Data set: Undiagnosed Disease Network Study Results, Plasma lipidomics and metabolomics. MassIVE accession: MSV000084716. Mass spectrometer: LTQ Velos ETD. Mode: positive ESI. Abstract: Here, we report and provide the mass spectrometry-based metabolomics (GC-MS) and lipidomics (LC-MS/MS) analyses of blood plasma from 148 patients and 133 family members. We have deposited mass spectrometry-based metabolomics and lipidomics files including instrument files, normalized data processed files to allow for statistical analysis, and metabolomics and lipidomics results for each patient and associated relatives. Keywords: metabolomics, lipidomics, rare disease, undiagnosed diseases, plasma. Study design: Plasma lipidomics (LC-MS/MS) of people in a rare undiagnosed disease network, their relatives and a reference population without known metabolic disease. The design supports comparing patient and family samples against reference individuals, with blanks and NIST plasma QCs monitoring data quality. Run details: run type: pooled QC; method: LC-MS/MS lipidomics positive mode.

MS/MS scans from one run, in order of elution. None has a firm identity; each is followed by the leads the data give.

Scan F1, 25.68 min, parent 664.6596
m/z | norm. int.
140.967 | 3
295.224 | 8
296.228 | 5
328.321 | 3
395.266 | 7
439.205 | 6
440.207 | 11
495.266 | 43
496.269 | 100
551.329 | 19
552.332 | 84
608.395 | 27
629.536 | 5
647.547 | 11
Tentative composition C43H86NO3+. Much of the strong signal is not assigned to this ion.

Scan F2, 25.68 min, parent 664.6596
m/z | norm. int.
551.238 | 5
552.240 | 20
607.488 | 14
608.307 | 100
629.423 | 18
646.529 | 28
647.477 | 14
Tentative composition C43H86NO3+. A better scan would help confirm this. Much of the strong signal is not assigned to this ion.

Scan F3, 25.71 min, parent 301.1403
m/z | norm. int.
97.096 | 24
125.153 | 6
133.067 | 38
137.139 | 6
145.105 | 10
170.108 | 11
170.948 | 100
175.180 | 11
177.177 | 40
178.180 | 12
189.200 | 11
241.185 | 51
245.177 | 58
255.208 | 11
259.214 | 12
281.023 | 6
Tentative composition C16H22NaO4+. A better scan would help confirm this. Much of the strong signal is not assigned to this ion.

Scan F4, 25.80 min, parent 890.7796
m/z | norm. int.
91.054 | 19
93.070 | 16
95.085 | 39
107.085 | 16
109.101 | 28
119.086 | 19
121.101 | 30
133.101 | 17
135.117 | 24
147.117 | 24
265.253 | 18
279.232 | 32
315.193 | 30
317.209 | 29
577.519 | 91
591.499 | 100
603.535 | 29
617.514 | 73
Tentative composition C55H104NO7+.
Assigned peaks: 91.054 C7H7+ | 93.070 C7H9+ | 95.085 C7H11+ | 107.085 C8H11+ | 109.101 C8H13+ | 119.086 C9H11+ | 121.101 C9H13+ | 133.101 C10H13+ | 135.117 C10H15+ | 147.117 C11H15+ | 265.253 C18H33O+ | 279.232 C18H31O2+ | 577.519 C37H69O4+ | 591.499 C37H67O5+ | 603.535 C39H71O4+ | 617.514 C39H69O5+

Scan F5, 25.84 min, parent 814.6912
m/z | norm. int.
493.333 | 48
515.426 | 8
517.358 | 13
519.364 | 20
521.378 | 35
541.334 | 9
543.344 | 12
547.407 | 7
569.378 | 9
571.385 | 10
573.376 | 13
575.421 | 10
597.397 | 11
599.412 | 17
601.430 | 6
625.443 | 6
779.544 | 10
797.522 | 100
Tentative composition C51H92NO6+. Much of the strong signal is not assigned to this ion.

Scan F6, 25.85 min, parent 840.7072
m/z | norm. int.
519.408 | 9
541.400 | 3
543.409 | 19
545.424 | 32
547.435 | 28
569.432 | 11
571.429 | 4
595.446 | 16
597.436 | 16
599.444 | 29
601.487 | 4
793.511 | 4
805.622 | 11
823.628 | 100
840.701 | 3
Tentative composition C53H94NO6+. Much of the strong signal is not assigned to this ion.

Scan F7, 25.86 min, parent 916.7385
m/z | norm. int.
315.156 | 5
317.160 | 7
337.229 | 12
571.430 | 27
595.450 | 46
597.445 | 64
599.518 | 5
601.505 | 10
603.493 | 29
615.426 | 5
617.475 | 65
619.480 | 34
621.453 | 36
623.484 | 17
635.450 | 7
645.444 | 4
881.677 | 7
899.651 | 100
Tentative composition C59H98NO6+. Much of the strong signal is not assigned to this ion.

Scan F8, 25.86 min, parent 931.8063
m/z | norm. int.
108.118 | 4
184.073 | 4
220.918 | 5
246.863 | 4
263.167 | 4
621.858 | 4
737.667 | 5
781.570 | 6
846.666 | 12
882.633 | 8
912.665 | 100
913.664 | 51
Tentative composition C57H107N2O7+. Another ion of the same compound would help confirm this.

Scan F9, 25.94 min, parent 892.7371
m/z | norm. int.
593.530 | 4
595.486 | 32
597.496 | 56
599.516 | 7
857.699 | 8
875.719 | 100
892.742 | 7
Tentative composition C57H98NO6+. A better scan would help confirm this.

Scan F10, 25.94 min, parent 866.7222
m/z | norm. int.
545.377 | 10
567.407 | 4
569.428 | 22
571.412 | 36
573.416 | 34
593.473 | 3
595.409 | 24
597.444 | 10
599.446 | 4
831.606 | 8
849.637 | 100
Tentative composition C55H96NO6+. Much of the strong signal is not assigned to this ion.

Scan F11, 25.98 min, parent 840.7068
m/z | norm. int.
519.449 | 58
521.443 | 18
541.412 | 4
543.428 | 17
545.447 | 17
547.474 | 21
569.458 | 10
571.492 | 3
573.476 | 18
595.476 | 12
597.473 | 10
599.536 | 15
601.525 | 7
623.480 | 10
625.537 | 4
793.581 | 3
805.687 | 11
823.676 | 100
Tentative composition C53H94NO6+. A better scan would help confirm this.

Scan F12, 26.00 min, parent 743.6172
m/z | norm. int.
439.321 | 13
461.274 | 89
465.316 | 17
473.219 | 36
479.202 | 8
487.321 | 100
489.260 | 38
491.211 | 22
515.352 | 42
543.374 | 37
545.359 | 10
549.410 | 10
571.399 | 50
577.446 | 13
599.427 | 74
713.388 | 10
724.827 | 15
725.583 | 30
Tentative composition C45H84NaO6+. A better scan would help confirm this. Much of the strong signal is not assigned to this ion.

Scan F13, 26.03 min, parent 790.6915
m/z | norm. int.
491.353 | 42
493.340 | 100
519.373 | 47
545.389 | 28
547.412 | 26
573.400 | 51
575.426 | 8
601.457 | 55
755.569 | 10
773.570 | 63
Tentative composition C49H92NO6+. Much of the strong signal is not assigned to this ion.

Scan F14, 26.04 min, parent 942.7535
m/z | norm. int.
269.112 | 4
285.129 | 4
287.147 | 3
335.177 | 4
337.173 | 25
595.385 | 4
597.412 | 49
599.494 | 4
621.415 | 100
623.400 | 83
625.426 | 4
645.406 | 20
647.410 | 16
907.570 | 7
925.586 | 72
Tentative composition C61H100NO6+.

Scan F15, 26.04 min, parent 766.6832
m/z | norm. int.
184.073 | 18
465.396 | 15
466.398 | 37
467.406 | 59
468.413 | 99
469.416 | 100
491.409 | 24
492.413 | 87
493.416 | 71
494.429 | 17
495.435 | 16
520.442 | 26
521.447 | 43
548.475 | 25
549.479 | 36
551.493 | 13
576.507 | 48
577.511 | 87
Tentative composition C47H90NO6+. What was isolated is the M+2 isotope of that ion.

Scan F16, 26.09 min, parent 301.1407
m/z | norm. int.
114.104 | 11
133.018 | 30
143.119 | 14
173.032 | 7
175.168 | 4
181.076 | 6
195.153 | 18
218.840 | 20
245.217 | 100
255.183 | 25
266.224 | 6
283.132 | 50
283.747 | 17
Tentative composition C16H22NaO4+. A better scan would help confirm this. Much of the strong signal is not assigned to this ion.

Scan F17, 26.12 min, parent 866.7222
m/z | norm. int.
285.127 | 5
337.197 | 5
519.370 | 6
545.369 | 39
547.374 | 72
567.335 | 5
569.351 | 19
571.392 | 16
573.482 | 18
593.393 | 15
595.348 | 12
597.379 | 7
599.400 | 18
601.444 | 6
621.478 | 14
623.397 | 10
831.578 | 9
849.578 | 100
Tentative composition C55H96NO6+. Much of the strong signal is not assigned to this ion.

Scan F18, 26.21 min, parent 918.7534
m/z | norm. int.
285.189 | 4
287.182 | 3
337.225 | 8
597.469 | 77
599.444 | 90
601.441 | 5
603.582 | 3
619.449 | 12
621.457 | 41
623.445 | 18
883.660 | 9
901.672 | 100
Tentative composition C59H100NO6+. Much of the strong signal is not assigned to this ion.

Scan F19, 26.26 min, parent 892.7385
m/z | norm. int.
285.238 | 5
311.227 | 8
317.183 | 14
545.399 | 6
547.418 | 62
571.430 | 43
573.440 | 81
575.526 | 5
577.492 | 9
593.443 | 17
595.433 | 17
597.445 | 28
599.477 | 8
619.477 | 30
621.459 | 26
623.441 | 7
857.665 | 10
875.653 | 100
Tentative composition C57H98NO6+.

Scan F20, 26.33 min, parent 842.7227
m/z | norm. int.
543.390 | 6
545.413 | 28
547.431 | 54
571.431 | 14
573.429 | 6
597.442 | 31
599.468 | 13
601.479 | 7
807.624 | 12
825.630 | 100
Tentative composition C53H96NO6+. A better scan would help confirm this. Much of the strong signal is not assigned to this ion.

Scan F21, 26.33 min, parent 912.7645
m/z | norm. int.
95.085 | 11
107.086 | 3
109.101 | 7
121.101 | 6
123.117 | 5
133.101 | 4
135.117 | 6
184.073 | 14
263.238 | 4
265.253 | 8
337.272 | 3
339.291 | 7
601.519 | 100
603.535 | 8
Tentative composition C57H102NO7+.
Assigned peaks: 95.085 C7H11+ | 109.101 C8H13+ | 121.101 C9H13+ | 123.117 C9H15+ | 133.101 C10H13+ | 135.117 C10H15+ | 184.073 C9H12O4+• | 265.253 C18H33O+ | 339.291 C21H39O3+ | 601.519 C39H69O4+ | 603.535 C39H71O4+

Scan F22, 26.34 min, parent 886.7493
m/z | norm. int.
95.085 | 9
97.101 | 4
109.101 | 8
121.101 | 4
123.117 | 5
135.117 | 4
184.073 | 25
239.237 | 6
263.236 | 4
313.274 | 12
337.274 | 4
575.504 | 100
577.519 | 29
Ion C55H100NO7+, likely [M+NH4]+ of C55H96O7; structure open. (p = 0.88).
Assigned peaks: 95.085 C7H11+ | 97.101 C7H13+ | 109.101 C8H13+ | 121.101 C9H13+ | 123.117 C9H15+ | 135.117 C10H15+ | 184.073 C9H12O4+• | 239.237 C16H31O+ | 313.274 C19H37O3+ | 337.274 C21H37O3+ | 575.504 C37H67O4+ | 577.519 C37H69O4+

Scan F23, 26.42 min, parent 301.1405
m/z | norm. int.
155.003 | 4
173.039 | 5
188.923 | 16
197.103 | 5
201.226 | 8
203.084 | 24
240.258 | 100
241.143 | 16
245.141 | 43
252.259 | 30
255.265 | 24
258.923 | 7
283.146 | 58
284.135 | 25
Tentative composition C16H22NaO4+. A better scan would help confirm this. Much of the strong signal is not assigned to this ion.

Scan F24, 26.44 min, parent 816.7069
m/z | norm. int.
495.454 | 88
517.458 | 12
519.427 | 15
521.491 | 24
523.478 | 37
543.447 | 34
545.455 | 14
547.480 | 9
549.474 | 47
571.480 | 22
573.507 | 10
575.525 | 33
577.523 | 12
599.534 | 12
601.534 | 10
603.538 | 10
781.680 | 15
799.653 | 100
Tentative composition C51H94NO6+.

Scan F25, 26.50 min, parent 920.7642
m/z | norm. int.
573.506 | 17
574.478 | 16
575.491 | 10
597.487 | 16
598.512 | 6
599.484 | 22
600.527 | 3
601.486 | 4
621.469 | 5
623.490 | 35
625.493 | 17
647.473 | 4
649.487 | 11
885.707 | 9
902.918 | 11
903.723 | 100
Tentative composition C59H102NO6+. A better scan would help confirm this.
